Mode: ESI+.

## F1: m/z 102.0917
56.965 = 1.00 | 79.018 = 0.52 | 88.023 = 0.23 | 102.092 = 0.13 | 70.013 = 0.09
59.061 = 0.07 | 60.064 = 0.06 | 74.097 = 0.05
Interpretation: Ion formula probably C5H12NO+. Possibly formed in the source. Much of the strong signal is not assigned to this ion. Elutes at 514 s.

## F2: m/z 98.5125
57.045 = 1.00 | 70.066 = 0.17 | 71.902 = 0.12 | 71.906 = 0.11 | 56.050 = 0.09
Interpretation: Not annotated. Elutes at 515 s.

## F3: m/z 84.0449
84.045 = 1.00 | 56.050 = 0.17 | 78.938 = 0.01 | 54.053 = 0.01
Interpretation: Composition C4H6NO+; not identified further. A better scan would help confirm this. (p = 0.98). Elutes at 511 s.
Peak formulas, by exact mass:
  m/z 56.050 C3H6N+ (loss of CO)
  m/z 84.045 C4H6NO+ precursor

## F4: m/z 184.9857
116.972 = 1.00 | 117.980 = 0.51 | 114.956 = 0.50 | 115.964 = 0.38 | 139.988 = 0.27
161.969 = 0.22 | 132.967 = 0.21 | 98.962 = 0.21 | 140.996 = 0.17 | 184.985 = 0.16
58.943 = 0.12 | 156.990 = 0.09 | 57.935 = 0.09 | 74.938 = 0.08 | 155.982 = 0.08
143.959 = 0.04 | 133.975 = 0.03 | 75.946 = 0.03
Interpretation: Likely inorganic or metal-containing ion. (p = 0.80). Elutes at 516 s.

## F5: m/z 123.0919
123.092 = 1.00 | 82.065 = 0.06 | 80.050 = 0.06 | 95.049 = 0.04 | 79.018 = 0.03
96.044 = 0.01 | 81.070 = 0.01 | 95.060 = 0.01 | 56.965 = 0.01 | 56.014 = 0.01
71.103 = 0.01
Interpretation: Composition C7H11N2+; not identified further. A better scan would help confirm this. (p = 0.97). Elutes at 517 s.
Peak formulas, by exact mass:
  m/z 80.050 C5H6N+ (loss of C2H5N)
  m/z 81.070 C6H9+ (loss of CH2N2)
  m/z 82.065 C5H8N+ (loss of C2H3N)
  m/z 95.060 C5H7N2+ (loss of C2H4)
  m/z 123.092 C7H11N2+ precursor

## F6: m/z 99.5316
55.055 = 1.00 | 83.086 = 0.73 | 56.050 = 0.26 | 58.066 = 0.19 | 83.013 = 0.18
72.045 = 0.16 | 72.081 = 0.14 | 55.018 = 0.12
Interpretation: Unassigned. Elutes at 509 s.

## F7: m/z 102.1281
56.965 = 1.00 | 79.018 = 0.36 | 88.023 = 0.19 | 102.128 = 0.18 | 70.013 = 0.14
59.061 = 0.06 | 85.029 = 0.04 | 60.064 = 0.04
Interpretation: Ion formula probably C6H16N+. This spectrum alone may not be enough to confirm it. Much of the strong signal is not assigned to this ion. Elutes at 510 s.

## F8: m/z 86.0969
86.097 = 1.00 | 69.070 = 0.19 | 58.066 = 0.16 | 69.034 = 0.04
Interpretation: Likely formula C5H11N ([M+H]+, ion C5H12N+). (p = 0.90). Elutes at 517 s.
Candidates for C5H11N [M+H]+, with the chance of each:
  Piperidine, C1CCNCC1: 0.41
  3-methylbutan-1-imine, CC(C)CC=N: 0.10
  2-methylbutan-1-imine, CCC(C)C=N: 0.04
  something else: 0.45
Peak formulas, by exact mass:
  m/z 58.066 C3H8N+ (loss of C2H4)
  m/z 69.070 C5H9+ (loss of NH3)
  m/z 86.097 C5H12N+ precursor

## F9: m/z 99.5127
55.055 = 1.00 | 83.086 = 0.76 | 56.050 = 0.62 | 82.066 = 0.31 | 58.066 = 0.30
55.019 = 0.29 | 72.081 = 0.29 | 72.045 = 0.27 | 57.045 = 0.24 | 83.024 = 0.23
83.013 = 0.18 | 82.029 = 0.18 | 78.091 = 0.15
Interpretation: No confident match or formula. Elutes at 510 s.

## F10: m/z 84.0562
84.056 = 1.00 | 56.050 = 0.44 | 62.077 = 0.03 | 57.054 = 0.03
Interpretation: Composition C3H6N3+; not identified further. A better scan would help confirm this. Elutes at 516 s.

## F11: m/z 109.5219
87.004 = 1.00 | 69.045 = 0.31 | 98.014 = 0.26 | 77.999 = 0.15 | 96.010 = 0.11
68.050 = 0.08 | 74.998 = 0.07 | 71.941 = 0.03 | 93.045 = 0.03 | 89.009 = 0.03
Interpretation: Unknown. Elutes at 519 s.

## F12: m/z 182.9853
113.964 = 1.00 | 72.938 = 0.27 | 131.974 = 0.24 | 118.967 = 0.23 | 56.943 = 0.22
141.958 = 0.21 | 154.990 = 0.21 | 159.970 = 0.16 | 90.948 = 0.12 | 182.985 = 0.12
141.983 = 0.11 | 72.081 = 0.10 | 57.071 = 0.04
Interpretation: Likely inorganic or metal-containing ion. (p = 0.80). Elutes at 515 s.

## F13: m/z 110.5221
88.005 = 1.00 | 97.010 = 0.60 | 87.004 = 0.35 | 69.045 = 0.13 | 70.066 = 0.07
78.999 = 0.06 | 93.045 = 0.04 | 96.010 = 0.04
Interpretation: No annotation. Elutes at 513 s.

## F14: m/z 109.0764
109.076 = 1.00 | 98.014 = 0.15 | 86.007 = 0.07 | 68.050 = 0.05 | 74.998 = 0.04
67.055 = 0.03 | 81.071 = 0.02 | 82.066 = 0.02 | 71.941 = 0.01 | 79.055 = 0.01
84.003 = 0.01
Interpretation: Composition C6H9N2+; not identified further. Elutes at 518 s.

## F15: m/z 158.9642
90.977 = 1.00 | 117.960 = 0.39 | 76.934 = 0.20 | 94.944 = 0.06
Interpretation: Likely inorganic or metal-containing ion. (p = 0.80). Elutes at 510 s.

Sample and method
Instrument: Q Exactive Plus
Sample metadata: extract: methanol/dichloromethane/ethyl acetate/acetonitrile 1:1:1:1; setting: city: Newalla; material: backyard soil; method: C18 reverse phase, positive mode, Q Exactive Plus; state: OK
Dataset: Universtiy of Oklahoma USA soils 2019
Accession: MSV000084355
